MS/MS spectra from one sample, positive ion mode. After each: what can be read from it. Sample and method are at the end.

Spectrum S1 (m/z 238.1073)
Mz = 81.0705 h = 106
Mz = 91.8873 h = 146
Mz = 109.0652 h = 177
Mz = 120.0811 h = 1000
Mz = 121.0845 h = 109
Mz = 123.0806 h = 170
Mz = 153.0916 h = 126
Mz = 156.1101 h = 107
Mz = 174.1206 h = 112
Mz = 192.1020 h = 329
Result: Tentatively N-lactoyl-phenylalanine, CC(O)C(=O)NC(Cc1ccccc1)C(=O)O (C12H15NO4, [M+H]+). RT 2.8 min.
Candidates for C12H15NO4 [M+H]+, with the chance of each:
- N-lactoyl-phenylalanine, CC(O)C(=O)NC(Cc1ccccc1)C(=O)O (0.55)
- 3-hydroxypropionyl phenylalanine, O=C(CCO)NC(Cc1ccccc1)C(=O)O (0.03)
- other (0.42)
Peak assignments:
- 81.0705 C6H9+
- 109.0652 C7H9O+
- 120.0811 C8H10N+
- 123.0806 C8H11O+
- 153.0916 C9H13O2+
- 192.1020 C11H14NO2+

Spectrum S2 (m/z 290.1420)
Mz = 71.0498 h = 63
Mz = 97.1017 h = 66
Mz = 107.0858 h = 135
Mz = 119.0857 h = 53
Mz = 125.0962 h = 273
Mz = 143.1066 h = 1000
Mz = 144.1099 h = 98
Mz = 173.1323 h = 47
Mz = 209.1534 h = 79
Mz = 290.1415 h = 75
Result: Tentative formulas, best first: C13H24NO4S+ (74% of fragment height). If right, neutral C13H23NO4S, [M+H]+. Assuming C13H24NO4S+: peaks explained: 209.1534 C13H21O2+, 143.1066 C8H15O2+, 125.0962 C8H13O+, 119.0857 C9H11+, 107.0858 C8H11+, 97.1017 C7H13+, 71.0498 C4H7O+. RT 2.5 min.

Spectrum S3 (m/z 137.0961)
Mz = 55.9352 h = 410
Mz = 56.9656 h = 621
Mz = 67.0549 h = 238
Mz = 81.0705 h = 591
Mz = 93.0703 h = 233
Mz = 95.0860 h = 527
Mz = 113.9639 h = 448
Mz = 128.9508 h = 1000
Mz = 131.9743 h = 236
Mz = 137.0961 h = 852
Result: Ion C9H13O+, likely [M+H]+ of C9H12O; structure open. RT 2.9 min.

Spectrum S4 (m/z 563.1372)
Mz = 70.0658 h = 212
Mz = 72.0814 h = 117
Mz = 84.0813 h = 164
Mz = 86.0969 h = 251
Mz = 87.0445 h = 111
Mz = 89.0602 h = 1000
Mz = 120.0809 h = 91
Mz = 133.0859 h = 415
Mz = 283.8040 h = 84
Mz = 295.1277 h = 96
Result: By mass alone: 133.0859 C6H13O3+, 120.0809 C8H10N+, 89.0602 C4H9O2+, 87.0445 C4H7O2+, 86.0969 C5H12N+, 84.0813 C5H10N+. Commonly read as 133.0859 (polyethylene glycol unit), 89.0602 (polyethylene glycol unit), 86.0969 (leucine or isoleucine immonium), though other structures fit. RT 2.7 min.

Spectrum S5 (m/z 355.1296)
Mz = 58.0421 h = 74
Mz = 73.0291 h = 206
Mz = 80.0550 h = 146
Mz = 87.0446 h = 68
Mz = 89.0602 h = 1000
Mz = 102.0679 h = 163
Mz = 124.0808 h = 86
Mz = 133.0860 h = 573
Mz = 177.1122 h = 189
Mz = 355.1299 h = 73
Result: Ion C14H24N2NaO5S+, likely [M+Na]+ of C14H24N2O5S; structure open. Another ion of the same compound would help confirm this. RT 2.9 min.
Peak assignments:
- 73.0291 C3H5O2+
- 87.0446 C4H7O2+
- 89.0602 C4H9O2+
- 133.0860 C6H13O3+
- 177.1122 C8H17O4+
- 355.1299 precursor

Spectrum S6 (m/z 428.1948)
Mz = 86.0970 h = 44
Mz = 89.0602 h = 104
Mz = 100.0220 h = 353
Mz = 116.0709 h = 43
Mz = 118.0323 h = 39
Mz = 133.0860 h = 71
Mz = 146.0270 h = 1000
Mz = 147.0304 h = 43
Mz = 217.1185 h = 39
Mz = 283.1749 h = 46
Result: Ion C17H34NO9S+, likely [M+H]+ of C17H33NO9S; structure open. RT 2.2 min.
Candidates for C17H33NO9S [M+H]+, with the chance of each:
- O=C(O)C1CSC(COCCOCCOCCOCCOCCOCCO)N1 (in silico) (0.22)
- other (0.78)
Peak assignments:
- 86.0970 C5H12N+
- 89.0602 C4H9O2+
- 100.0220 C4H6NS+
- 116.0709 C5H10NO2+
- 133.0860 C6H13O3+
- 146.0270 C5H8NO2S+
- 283.1749 C12H27O7+

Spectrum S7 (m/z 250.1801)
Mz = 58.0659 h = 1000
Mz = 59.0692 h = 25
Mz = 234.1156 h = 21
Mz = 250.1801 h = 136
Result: Ion C15H24NO2+, likely [M+H]+ of C15H23NO2; structure open. RT 2.1 min.
Candidates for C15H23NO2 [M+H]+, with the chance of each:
- N,O-Desmethyltramadol, CN(C)CC1CCCCC1(O)c1cccc(O)c1 (0.34)
- other (0.66)
Peak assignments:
- 58.0659 C3H8N+
- 250.1801 precursor

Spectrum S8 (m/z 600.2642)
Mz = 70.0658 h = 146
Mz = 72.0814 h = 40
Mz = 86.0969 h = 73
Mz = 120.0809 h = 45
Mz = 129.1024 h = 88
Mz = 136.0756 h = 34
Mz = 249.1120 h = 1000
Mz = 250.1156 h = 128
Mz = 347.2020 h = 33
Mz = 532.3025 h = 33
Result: Tentatively Lyoniresinol 9'-glucoside, COc1cc(C2c3c(cc(OC)c(O)c3OC)CC(CO)C2COC2OC(CO)C(O)C(O)C2O)cc(OC)c1O or a related isomer (C28H38O13, [M+NH4]+). RT 2.7 min.
Candidates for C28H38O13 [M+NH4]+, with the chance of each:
- Lyoniresinol 9'-glucoside, COc1cc(C2c3c(cc(OC)c(O)c3OC)CC(CO)C2COC2OC(CO)C(O)C(O)C2O)cc(OC)c1O (0.66)
- Lyoniresinol 9-glucoside, COc1cc(C2c3c(cc(OC)c(O)c3OC)CC(COC3OC(CO)C(O)C(O)C3O)C2CO)cc(OC)c1O (0.03)
- COc1cc(C2c3c(cc(OC)c(OC)c3O)CC(CO)C2COC2OC(CO)C(O)C(O)C2O)cc(OC)c1O (0.03)
- other (0.28)
Peak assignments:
- 249.1120 C14H17O4+

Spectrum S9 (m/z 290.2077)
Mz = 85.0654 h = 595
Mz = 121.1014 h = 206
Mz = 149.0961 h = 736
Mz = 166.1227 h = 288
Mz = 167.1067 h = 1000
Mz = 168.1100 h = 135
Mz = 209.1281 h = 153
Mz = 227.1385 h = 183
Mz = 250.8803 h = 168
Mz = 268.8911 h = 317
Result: Tentative formulas, best first: C13H28N3O4+ (65% of fragment height). By mass alone: 166.1227 C10H16NO+, 121.1014 C9H13+, 85.0654 C5H9O+. RT 1.5 min.

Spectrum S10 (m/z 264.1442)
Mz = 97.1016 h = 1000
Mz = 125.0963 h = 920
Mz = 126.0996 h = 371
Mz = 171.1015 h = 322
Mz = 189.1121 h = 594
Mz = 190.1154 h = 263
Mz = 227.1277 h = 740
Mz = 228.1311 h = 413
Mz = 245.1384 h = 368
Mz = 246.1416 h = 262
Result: Ion C11H22NO6+, likely [M+NH4]+ of C11H18O6; structure open. RT 2.9 min.
Peak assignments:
- 97.1016 C7H13+
- 125.0963 C8H13O+
- 171.1015 C9H15O3+
- 189.1121 C9H17O4+

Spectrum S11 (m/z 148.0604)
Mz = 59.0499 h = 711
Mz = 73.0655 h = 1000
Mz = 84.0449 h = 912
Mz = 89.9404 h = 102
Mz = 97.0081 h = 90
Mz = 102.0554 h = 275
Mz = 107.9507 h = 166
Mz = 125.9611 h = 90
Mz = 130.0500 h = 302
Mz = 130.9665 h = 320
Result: [M+H]+ of C5H9NO4, probably glutamic acid, NC(CCC(=O)O)C(=O)O. RT 1.8 min.
Candidates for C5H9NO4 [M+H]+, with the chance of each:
- glutamic acid, NC(CCC(=O)O)C(=O)O (0.89)
- other (0.11)
Peak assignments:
- 59.0499 C3H7O+
- 73.0655 C4H9O+
- 84.0449 C4H6NO+
- 102.0554 C4H8NO2+
- 130.0500 C5H8NO3+

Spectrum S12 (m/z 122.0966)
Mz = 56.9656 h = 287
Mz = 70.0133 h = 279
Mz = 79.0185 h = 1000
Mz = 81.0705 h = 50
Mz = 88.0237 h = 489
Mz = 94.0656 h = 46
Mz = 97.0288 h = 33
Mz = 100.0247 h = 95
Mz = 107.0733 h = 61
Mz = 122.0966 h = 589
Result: Ion formula probably C8H12N+. This spectrum alone may not be enough to confirm it. Some main peaks are unassigned, so the spectrum may be mixed. RT 2.7 min.

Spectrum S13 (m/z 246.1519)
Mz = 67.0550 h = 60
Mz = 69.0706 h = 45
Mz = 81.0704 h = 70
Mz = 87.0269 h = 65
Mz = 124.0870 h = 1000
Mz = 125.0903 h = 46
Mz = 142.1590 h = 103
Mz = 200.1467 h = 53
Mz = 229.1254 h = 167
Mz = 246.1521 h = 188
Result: The ion is C12H24NO2S+. RT 3.9 min.

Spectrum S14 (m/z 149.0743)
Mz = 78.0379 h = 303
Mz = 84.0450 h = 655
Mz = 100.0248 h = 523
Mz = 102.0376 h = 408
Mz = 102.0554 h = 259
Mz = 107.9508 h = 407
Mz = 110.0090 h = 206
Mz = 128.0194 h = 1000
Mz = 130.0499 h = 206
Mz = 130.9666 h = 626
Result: Ion formula probably C5H13N2OS+. Some main peaks are unassigned, so the spectrum may be mixed. RT 1.7 min.

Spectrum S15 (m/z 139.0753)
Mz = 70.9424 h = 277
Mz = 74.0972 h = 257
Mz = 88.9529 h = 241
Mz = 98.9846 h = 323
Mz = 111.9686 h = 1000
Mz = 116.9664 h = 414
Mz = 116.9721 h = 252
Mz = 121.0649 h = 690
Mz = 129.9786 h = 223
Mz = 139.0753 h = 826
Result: The ion is C8H11O2+. This scan alone may not settle the call. Some main peaks are unassigned, so the spectrum may be mixed. RT 1.9 min.

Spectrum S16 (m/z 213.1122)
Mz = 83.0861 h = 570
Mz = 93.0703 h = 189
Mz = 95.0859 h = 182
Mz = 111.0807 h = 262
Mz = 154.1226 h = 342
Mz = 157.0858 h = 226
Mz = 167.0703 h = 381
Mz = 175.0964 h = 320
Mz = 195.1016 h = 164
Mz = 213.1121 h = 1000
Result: Ion C11H17O4+, likely [M+H]+ of C11H16O4; structure open. RT 2.6 min.
Peak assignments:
- 83.0861 C6H11+
- 93.0703 C7H9+
- 95.0859 C7H11+
- 111.0807 C7H11O+
- 157.0858 C8H13O3+
- 167.0703 C9H11O3+
- 175.0964 C8H15O4+
- 195.1016 C11H15O3+
- 213.1121 precursor

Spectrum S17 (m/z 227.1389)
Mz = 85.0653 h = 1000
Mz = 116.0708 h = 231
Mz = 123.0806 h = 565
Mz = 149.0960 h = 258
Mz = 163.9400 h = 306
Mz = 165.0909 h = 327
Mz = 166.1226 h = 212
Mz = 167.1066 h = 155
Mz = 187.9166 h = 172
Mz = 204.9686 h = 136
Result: Ion formula probably C11H19N2O3+. RT 1.4 min.
Peak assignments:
- 85.0653 C5H9O+
- 116.0708 C5H10NO2+
- 123.0806 C8H11O+
- 149.0960 C10H13O+
- 165.0909 C10H13O2+
- 166.1226 C10H16NO+
- 167.1066 C10H15O2+

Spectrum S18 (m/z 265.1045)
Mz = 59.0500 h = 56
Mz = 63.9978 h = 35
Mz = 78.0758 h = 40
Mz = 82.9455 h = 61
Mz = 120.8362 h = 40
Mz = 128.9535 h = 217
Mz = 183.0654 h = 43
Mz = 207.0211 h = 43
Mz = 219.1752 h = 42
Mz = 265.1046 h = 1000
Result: The ion is C12H18NaO5+. Another ion of the same compound would help confirm this. RT 4.3 min.

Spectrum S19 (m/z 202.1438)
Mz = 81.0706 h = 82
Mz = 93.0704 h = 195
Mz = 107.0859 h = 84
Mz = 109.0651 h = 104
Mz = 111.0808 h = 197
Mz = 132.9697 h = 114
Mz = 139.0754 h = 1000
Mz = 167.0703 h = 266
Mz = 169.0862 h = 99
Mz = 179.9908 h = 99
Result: Ion C10H20NO3+, likely [M+NH4]+ of C10H16O3; structure open. RT 2.0 min.
Peak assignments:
- 81.0706 C6H9+
- 93.0704 C7H9+
- 107.0859 C8H11+
- 109.0651 C7H9O+
- 111.0808 C7H11O+
- 139.0754 C8H11O2+

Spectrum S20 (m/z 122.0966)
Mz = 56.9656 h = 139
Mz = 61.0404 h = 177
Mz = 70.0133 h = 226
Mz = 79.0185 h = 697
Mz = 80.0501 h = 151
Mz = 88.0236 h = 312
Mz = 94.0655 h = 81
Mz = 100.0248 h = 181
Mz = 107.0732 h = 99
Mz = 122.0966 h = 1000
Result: Ion formula probably C8H12N+. This scan alone may not settle the call. Some main peaks are unassigned, so the spectrum may be mixed. RT 1.1 min.

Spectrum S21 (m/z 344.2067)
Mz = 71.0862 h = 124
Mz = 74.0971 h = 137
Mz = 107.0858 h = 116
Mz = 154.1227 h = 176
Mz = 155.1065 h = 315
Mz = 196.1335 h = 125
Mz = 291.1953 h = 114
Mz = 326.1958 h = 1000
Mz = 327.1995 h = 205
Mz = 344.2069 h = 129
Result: Ion formula probably C17H30NO6+. RT 3.6 min.

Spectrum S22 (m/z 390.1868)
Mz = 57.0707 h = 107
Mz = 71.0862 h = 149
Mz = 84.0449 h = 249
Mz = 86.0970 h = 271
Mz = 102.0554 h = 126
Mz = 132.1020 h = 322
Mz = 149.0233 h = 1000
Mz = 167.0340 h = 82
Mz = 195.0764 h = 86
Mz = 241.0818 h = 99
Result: Tentatively Glu-Glu-Ile, CCC(C)C(NC(=O)C(CCC(=O)O)NC(=O)C(N)CCC(=O)O)C(=O)O or a related isomer (C16H27N3O8, [M+H]+). RT 1.3 min.
Candidates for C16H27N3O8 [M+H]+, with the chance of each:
- Glu-Glu-Leu, CC(C)CC(NC(=O)C(CCC(=O)O)NC(=O)C(N)CCC(=O)O)C(=O)O (0.30)
- Glu-Glu-Ile, CCC(C)C(NC(=O)C(CCC(=O)O)NC(=O)C(N)CCC(=O)O)C(=O)O (0.13)
- other (0.57)
Peak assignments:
- 57.0707 C4H9+
- 71.0862 C5H11+
- 84.0449 C4H6NO+
- 86.0970 C5H12N+
- 102.0554 C4H8NO2+
- 132.1020 C6H14NO2+
- 149.0233 C8H5O3+
- 167.0340 C8H7O4+
- 195.0764 C9H11N2O3+
- 241.0818 C10H13N2O5+

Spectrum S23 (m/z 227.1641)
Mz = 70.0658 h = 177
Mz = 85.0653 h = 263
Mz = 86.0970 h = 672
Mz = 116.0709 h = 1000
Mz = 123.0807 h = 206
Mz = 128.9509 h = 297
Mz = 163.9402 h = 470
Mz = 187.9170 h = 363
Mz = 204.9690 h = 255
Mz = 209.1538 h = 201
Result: Precursor loses H2O to 209.1538. By mass alone: 123.0807 C8H11O+, 85.0653 C5H9O+. RT 1.2 min.

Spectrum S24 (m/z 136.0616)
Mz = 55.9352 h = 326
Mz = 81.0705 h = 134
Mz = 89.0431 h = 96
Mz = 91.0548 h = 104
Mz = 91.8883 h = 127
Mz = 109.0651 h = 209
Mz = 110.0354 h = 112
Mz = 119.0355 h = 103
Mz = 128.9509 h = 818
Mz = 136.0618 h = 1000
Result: Ion formula probably C5H6N5+. This scan alone may not settle the call. Some main peaks are unassigned, so the spectrum may be mixed. RT 1.1 min.

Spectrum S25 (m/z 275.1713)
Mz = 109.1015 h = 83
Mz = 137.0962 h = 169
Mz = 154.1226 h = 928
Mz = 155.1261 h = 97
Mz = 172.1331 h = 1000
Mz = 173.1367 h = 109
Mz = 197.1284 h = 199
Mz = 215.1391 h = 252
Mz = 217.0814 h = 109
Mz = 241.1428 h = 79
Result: Tentative formulas, best first: C11H23N4O4+ (71% of fragment height). By mass alone: 172.1331 C9H18NO2+, 154.1226 C9H16NO+, 137.0962 C9H13O+. RT 2.5 min.

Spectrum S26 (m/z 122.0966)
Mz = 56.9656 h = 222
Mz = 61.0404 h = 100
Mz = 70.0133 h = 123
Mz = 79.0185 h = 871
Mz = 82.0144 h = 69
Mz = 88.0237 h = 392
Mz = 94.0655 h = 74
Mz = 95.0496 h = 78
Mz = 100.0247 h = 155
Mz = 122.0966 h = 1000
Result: Ion formula probably C8H12N+. This spectrum alone may not be enough to confirm it. Some main peaks are unassigned, so the spectrum may be mixed. RT 1.9 min.

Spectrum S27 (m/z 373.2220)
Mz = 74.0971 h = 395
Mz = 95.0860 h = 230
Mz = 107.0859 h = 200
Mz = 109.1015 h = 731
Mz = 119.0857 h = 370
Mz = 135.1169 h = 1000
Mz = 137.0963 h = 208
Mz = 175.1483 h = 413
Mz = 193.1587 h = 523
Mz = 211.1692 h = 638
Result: Ion C19H33O7+, likely [M+H]+ of C19H32O7; structure open. Class: Fatty Acyls. RT 3.0 min.
Candidates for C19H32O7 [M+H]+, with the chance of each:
- CC1=CC(=O)CC(C)(C)C1CCC(C)OC1OC(CO)C(O)C(O)C1O (0.12)
- other (0.88)
Peak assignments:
- 95.0860 C7H11+
- 107.0859 C8H11+
- 109.1015 C8H13+
- 119.0857 C9H11+
- 135.1169 C10H15+
- 137.0963 C9H13O+
- 175.1483 C13H19+
- 193.1587 C13H21O+
- 211.1692 C13H23O2+

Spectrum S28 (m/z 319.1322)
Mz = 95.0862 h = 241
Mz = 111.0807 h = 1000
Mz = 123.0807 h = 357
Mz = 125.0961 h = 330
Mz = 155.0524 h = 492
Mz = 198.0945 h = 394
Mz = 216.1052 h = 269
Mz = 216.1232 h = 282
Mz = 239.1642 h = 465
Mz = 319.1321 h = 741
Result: Ion formula probably C13H23N2O5S+. RT 2.6 min.
Candidates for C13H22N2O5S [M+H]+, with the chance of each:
- O=C(O)CCCCCCC1NC(C(=O)NCC(=O)O)CS1 (in silico) (0.12)
- other (0.88)
Peak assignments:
- 95.0862 C7H11+
- 111.0807 C7H11O+
- 123.0807 C8H11O+
- 125.0961 C8H13O+
- 155.0524 C8H11OS+
- 198.0945 C10H16NOS+
- 216.1052 C10H18NO2S+
- 216.1232 C10H18NO4+
- 319.1321 precursor

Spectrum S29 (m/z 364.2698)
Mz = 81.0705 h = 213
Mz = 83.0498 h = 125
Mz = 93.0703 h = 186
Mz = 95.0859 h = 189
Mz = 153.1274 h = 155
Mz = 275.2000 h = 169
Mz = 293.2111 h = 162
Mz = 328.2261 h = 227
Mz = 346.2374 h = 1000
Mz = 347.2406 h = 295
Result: Ion C18H38NO6+, likely [M+NH4]+ of C18H34O6; structure open. RT 3.4 min.
Peak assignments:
- 81.0705 C6H9+
- 83.0498 C5H7O+
- 93.0703 C7H9+
- 95.0859 C7H11+
- 153.1274 C10H17O+
- 293.2111 C18H29O3+

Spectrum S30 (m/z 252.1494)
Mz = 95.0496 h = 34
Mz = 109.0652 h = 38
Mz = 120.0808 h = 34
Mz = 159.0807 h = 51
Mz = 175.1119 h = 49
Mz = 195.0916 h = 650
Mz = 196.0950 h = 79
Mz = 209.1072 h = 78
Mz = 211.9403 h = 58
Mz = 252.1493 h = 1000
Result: Ion C16H18N3+, likely [M+H]+ of C16H17N3; structure open. This scan alone may not settle the call. RT 2.4 min.
Candidates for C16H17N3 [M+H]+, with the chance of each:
- N-demethylmirtazapine, c1ccc2c(c1)Cc1cccnc1N1CCNCC21 (0.31)
- Cc1cc2c3ccccc3nc-2c2n1C(C)NCC2 (0.11)
- other (0.58)
Peak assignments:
- 120.0808 C8H10N+
- 195.0916 C13H11N2+
- 209.1072 C14H13N2+
- 252.1493 precursor

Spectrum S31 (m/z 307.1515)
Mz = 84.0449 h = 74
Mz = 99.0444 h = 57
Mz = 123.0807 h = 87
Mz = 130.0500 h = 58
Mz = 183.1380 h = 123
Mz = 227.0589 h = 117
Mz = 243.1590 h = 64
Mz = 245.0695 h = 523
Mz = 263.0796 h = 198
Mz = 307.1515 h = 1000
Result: Ion formula probably C15H24NaO5+. RT 3.1 min.

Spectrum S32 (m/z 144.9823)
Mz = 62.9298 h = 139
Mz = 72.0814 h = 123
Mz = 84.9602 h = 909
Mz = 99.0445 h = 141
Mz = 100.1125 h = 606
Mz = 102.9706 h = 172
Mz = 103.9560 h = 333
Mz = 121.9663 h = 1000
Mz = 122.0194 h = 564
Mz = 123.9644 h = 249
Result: Likely inorganic or metal-containing ion. RT 1.3 min.

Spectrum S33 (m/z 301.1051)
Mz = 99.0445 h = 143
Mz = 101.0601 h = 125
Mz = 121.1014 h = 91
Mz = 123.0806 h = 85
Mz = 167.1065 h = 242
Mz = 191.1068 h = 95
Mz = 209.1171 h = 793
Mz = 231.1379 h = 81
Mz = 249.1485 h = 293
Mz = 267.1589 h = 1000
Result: By mass alone: 123.0806 C8H11O+, 121.1014 C9H13+, 101.0601 C5H9O2+, 99.0445 C5H7O2+. RT 3.0 min.

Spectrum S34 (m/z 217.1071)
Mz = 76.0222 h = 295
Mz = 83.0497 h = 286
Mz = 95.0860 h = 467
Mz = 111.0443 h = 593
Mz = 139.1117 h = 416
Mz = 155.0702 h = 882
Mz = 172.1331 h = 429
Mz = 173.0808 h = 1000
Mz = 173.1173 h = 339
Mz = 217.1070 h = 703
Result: Ion formula probably C10H17O5+. RT 2.7 min.
Peak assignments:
- 83.0497 C5H7O+
- 95.0860 C7H11+
- 111.0443 C6H7O2+
- 139.1117 C9H15O+
- 155.0702 C8H11O3+
- 173.0808 C8H13O4+
- 173.1173 C9H17O3+
- 217.1070 precursor

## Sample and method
Organism: Homo sapiens
Acquired on: Q Exactive
Study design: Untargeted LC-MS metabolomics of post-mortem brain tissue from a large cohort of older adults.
Material: brain tissue
Data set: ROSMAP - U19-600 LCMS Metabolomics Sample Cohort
Tags: brain
